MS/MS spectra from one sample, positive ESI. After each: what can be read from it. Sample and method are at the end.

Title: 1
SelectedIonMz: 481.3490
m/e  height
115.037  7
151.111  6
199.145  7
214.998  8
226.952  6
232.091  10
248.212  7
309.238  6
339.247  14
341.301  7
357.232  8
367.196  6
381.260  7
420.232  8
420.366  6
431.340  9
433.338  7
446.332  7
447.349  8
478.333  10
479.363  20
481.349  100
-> Best ion formula, uncertain: C28H49O6+. Another ion of the same compound would help confirm this. Eluted at 297 s.

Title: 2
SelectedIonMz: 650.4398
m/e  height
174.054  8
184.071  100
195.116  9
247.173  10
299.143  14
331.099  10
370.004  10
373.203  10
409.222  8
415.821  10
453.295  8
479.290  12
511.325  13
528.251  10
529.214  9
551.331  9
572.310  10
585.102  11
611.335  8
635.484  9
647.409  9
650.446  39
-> A weak lead: PC 25:1;O, C33H64NO9P, [M+H]+. Eluted at 297 s.
Peak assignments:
- m/z 174.054 C10H8NO2+
- m/z 184.071 C5H15NO4P+
- m/z 195.116 C15H15+
- m/z 299.143 C22H19O+
- m/z 453.295 C22H46O7P+
- m/z 551.331 C27H52O9P+ (loss of C6H13N)

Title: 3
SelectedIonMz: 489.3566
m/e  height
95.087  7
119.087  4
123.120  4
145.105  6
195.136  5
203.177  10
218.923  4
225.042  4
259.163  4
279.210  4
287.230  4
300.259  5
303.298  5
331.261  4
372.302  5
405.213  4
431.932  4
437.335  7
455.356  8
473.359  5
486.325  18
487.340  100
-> The ion is C30H49O5+. A better scan would help confirm this. Eluted at 298 s.

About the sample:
Species: Homo sapiens
MS platform: maXis
Project: DrugMetabolism
MassIVE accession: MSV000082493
